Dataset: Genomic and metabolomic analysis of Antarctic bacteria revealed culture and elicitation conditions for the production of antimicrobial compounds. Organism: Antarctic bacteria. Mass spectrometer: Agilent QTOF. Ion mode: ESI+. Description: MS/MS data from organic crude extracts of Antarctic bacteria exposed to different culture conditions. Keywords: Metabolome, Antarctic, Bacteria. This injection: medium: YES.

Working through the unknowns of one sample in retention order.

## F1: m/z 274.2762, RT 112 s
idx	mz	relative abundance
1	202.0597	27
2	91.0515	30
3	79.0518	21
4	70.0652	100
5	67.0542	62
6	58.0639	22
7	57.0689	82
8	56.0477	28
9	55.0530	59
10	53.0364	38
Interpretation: By mass alone: 70.0652 C4H8N+, 67.0542 C5H7+, 58.0639 C3H8N+, 57.0689 C4H9+, 56.0477 C3H6N+, 55.0530 C4H7+. Often a marker: 70.0652 (proline immonium); isomers are possible.

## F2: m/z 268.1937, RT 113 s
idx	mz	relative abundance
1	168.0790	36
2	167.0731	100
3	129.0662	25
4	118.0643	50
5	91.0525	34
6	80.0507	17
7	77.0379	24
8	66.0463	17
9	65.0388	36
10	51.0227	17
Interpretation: By mass alone: 80.0507 C5H6N+, 65.0388 C5H5+.

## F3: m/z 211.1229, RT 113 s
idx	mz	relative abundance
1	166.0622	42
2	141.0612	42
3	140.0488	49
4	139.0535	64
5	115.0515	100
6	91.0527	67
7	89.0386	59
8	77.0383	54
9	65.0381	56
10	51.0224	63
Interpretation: C14H15N2+; most likely C14H14N2 as [M+H]+. No structure assigned. This scan alone may not settle the call.
Annotated peaks: 51.0224: C4H3+; 65.0381: C5H5+; 77.0383: C6H5+; 89.0386: C7H5+; 91.0527: C7H7+; 139.0535: C11H7+ loss of C3H8N2; 140.0488: C10H6N+ loss of C4H9N
Possible structures for C14H14N2 [M+H]+ (probability): N,N-diphenylaziridin-1-amine, c1ccc(N(c2ccccc2)N2CC2)cc1 0.06; 2-ethenyl-1,1-diphenylhydrazine, C=CNN(c1ccccc1)c1ccccc1 0.04; other 0.90

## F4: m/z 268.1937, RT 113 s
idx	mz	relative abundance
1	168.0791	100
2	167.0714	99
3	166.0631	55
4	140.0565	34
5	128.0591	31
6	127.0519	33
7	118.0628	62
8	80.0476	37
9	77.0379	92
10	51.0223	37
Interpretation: Unknown.

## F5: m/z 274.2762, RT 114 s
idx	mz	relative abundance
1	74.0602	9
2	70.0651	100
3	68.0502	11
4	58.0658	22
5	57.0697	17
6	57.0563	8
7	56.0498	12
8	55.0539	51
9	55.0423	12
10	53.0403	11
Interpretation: Likely Lauryldiethanolamine, CCCCCCCCCCCCN(CCO)CCO or a close isomer (C16H35NO2, [M+H]+). Likely class: Organonitrogen compounds.
Annotated peaks: 55.0539: C4H7+; 56.0498: C3H6N+; 57.0697: C4H9+; 58.0658: C3H8N+; 68.0502: C4H6N+; 70.0651: C4H8N+; 74.0602: C3H8NO+
Possible structures for C16H35NO2 [M+H]+ (probability): Lauryldiethanolamine, CCCCCCCCCCCCN(CCO)CCO 0.81; other 0.19

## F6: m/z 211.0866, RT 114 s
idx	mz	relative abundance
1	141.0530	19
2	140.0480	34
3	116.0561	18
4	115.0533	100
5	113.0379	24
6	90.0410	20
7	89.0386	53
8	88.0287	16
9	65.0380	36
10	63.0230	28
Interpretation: C13H11N2O+; most likely C13H10N2O as [M+H]+. No structure assigned.
Annotated peaks: 63.0230: C5H3+; 65.0380: C5H5+; 89.0386: C7H5+; 113.0379: C9H5+ loss of C4H6N2O; 115.0533: C9H7+ loss of C4H4N2O; 140.0480: C10H6N+ loss of C3H5NO

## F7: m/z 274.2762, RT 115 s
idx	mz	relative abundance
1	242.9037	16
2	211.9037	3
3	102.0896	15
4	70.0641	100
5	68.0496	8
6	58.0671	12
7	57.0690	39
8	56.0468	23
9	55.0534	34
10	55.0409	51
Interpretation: Likely Lauryldiethanolamine, CCCCCCCCCCCCN(CCO)CCO or a close isomer (C16H35NO2, [M+H]+). Likely class: Organonitrogen compounds.
Annotated peaks: 55.0534: C4H7+; 57.0690: C4H9+; 68.0496: C4H6N+; 70.0641: C4H8N+; 102.0896: C5H12NO+
Possible structures for C16H35NO2 [M+H]+ (probability): Lauryldiethanolamine, CCCCCCCCCCCCN(CCO)CCO 0.82; other 0.18

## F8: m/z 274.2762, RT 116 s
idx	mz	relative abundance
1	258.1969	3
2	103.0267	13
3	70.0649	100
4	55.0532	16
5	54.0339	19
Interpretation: By mass alone: 70.0649 C4H8N+, 55.0532 C4H7+, 54.0339 C3H4N+. Often a marker: 70.0649 (proline immonium); isomers are possible.

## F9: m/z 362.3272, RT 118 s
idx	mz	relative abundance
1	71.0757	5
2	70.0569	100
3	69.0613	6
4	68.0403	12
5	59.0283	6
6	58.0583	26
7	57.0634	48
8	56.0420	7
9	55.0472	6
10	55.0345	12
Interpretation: The ion is C20H44NO4+. This scan alone may not settle the call. Some main peaks are unassigned, so the spectrum may be mixed.

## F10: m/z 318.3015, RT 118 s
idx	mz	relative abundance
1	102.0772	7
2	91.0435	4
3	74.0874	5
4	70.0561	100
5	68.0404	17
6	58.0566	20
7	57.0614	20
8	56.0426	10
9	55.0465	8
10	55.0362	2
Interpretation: Best ion formula, uncertain: C18H40NO3+. This scan alone may not settle the call. Some main peaks are unassigned, so the spectrum may be mixed.

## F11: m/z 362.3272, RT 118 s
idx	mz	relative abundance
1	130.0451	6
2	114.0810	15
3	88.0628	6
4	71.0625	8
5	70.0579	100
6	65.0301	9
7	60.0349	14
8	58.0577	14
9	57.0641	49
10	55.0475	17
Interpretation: Best ion formula, uncertain: C20H44NO4+. This scan alone may not settle the call. Some main peaks are unassigned, so the spectrum may be mixed.

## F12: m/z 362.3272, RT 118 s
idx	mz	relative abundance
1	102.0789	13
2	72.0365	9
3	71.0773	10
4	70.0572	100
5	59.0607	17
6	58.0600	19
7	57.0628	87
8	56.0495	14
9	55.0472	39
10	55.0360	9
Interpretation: Best ion formula, uncertain: C20H44NO4+. This scan alone may not settle the call. Some main peaks are unassigned, so the spectrum may be mixed.

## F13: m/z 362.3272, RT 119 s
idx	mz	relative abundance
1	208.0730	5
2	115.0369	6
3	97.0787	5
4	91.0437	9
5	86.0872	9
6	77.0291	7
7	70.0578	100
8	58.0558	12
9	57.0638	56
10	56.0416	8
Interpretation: Best ion formula, uncertain: C20H44NO4+. This scan alone may not settle the call. Some main peaks are unassigned, so the spectrum may be mixed.

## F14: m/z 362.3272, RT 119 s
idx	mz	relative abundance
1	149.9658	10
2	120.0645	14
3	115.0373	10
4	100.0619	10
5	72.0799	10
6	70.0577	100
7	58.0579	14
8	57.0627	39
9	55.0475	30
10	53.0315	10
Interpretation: Best ion formula, uncertain: C20H44NO4+. This scan alone may not settle the call. Some main peaks are unassigned, so the spectrum may be mixed.

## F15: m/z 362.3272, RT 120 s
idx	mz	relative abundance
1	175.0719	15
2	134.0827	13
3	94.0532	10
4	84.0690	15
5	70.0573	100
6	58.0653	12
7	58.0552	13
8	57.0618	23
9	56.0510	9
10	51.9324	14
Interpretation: Best ion formula, uncertain: C20H44NO4+. This scan alone may not settle the call. Some main peaks are unassigned, so the spectrum may be mixed.
